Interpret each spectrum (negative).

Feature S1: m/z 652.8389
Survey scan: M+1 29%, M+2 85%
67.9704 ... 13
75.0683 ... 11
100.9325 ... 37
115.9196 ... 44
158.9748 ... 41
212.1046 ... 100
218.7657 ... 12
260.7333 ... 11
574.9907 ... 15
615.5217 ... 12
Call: Likely inorganic or metal-containing ion. Eluted at 8.0 min. CE 30.

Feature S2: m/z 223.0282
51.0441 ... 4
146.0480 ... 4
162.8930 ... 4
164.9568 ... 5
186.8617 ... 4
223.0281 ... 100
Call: Likely inorganic or metal-containing ion. Eluted at 8.1 min. CE 30.

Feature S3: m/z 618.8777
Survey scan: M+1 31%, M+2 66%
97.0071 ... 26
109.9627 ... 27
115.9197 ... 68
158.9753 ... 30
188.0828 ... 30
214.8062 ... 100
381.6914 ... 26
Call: Likely inorganic or metal-containing ion. Eluted at 8.1 min. CE 30.

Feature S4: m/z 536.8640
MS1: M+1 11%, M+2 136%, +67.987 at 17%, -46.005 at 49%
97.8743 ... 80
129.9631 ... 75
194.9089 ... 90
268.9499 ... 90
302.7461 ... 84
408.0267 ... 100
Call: Likely inorganic or metal-containing ion. Eluted at 8.1 min. CE 30.

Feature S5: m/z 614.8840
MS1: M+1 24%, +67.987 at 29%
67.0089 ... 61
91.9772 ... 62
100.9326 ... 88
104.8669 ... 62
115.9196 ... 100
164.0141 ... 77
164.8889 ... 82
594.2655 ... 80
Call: Likely inorganic or metal-containing ion. Eluted at 8.1 min. CE 30.

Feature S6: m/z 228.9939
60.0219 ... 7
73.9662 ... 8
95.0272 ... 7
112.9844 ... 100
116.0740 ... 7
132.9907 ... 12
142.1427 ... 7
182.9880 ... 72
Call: Composition C4H3F6O4-; not identified further. Likely class: Organooxygen compounds. This scan alone may not settle the call. Eluted at 8.2 min. CE 30.
Peak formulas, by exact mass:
  112.9844 C2F3O2-
  132.9907 C2HF4O2-
  182.9880 C3HF6O2-

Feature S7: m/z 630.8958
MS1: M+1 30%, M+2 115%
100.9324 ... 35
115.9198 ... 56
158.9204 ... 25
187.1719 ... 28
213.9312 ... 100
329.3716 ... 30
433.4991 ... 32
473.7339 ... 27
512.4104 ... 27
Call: Likely inorganic or metal-containing ion. Eluted at 8.2 min. CE 30.

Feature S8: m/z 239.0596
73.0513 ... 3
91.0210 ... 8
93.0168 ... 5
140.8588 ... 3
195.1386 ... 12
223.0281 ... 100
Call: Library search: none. Tentative formulas, best first: C8H15O6S- (score 0.39, explains 45%). Eluted at 8.2 min. CE 30.

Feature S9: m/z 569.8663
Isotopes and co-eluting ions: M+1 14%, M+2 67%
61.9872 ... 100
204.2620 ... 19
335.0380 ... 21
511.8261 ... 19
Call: Likely inorganic or metal-containing ion. Eluted at 8.2 min. CE 30.

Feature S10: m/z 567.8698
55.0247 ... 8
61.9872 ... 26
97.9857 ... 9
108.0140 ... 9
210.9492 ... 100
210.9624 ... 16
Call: Likely inorganic or metal-containing ion. Eluted at 8.2 min. CE 30.

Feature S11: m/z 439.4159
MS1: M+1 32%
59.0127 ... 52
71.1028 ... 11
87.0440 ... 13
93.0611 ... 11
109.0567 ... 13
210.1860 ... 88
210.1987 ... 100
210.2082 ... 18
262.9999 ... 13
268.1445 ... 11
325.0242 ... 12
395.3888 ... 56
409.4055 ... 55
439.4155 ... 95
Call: Best ion formula, uncertain: C28H55O3-. Eluted at 8.2 min. CE 30.

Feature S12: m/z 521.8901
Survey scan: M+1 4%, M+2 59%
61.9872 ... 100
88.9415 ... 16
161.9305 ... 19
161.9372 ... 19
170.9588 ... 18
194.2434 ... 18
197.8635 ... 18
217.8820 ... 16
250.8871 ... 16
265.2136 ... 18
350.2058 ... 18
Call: Likely inorganic or metal-containing ion. Eluted at 8.2 min. CE 30.

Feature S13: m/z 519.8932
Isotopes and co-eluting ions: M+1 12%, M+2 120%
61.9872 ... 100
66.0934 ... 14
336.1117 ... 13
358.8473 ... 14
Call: Likely inorganic or metal-containing ion. Eluted at 8.2 min. CE 30.

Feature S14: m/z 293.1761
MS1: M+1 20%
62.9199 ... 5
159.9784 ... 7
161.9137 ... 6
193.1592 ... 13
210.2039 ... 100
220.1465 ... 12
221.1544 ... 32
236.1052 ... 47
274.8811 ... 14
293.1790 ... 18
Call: Composition C17H25O4-; not identified further. This scan alone may not settle the call. Eluted at 8.2 min. CE 30.

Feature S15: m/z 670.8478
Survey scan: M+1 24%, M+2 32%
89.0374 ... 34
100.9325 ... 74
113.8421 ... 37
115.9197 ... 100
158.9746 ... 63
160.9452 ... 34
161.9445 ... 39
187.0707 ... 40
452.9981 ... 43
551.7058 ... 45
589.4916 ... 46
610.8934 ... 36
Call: Likely inorganic or metal-containing ion. Eluted at 8.2 min. CE 30.

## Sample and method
Instrument: Thermo Q Exactive HF-X Orbitrap
Preparation in this study: Plasma fractionated by FPLC (Superose 6); lipids extracted with MTBE/methanol/water with SPLASH internal standard; reversed-phase C30 LC-MS, Q Exactive HF-X, polarity switching, 200-1400 m/z.
Run type: pooled QC
Method: reversed phase C30, polarity switching
Sample metadata: sec fraction: QC Pool; sample source: Plasma VLDL Fraction; material: Blood (plasma)
Project: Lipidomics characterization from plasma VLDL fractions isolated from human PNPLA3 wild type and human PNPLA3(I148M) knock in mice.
